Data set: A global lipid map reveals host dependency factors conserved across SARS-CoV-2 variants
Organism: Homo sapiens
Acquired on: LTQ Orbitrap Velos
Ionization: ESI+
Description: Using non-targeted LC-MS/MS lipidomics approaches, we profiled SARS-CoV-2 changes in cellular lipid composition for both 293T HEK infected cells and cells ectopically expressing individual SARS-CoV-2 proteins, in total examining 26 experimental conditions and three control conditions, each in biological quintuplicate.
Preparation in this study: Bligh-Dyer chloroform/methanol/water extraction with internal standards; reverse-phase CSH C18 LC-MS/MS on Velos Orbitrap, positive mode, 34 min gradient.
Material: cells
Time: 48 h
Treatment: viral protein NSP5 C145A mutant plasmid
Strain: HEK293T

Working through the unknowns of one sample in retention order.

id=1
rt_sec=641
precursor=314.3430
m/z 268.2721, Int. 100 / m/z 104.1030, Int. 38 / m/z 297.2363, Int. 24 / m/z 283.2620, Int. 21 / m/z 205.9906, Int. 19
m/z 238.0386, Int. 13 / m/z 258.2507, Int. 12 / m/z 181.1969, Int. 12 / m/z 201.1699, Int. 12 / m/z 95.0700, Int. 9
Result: Ion formula probably C20H44NO+. This scan alone may not settle the call. Much of the strong signal is not assigned to this ion.

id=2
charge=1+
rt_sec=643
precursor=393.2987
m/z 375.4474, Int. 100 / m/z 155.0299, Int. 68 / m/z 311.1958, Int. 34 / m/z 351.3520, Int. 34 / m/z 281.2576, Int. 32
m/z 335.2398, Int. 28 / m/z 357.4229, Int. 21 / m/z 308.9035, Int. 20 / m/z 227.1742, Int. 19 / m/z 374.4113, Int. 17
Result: Ion formula C22H42NaO4+; adduct and structure open. Another ion of the same compound would help confirm this. Much of the strong signal is not assigned to this ion.

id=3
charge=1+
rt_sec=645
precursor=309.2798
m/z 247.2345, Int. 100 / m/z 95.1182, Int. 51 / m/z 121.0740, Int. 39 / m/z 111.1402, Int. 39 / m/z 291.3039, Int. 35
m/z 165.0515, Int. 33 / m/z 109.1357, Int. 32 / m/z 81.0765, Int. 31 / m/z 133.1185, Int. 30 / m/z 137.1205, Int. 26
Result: Ion formula probably C20H37O2+. Much of the strong signal is not assigned to this ion.

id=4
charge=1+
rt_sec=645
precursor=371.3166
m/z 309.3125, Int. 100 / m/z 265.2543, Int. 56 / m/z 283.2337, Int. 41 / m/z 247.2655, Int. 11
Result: Ion formula probably C22H43O4+. This scan alone may not settle the call.

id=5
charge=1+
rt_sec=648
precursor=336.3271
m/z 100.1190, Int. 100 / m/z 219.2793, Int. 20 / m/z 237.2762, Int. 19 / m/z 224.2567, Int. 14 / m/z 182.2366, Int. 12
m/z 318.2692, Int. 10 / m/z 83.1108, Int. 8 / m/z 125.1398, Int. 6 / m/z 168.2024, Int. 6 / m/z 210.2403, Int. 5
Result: Ion formula probably C22H42NO+. This scan alone may not settle the call. Much of the strong signal is not assigned to this ion.

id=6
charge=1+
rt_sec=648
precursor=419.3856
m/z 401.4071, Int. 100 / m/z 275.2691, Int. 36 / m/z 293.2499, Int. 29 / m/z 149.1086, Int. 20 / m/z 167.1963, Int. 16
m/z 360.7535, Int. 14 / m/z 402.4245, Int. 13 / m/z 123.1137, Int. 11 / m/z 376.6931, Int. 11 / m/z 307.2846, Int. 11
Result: Ion formula probably C23H51N2O4+. Another ion of the same compound would help confirm this. Much of the strong signal is not assigned to this ion.

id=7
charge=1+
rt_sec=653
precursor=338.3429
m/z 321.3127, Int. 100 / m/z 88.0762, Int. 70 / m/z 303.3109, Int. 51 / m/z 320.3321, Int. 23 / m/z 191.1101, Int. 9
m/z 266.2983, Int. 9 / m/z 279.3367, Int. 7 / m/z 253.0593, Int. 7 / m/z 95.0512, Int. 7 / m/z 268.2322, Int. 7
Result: Ion formula probably C22H44NO+.

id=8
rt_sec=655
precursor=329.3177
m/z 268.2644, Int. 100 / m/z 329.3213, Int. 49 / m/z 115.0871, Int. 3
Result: Ion formula probably C19H41N2O2+.
Chance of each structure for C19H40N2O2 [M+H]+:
  N,N-dimethyl-3-(tetradecanoylamino)propan-1-amine oxide, CCCCCCCCCCCCCC(=O)NCCC[N+](C)(C)[O-], p=26%
  none of these, p=74%
Assigned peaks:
  268.2644 = C17H34NO+ loss of C2H7NO
  329.3213 = precursor
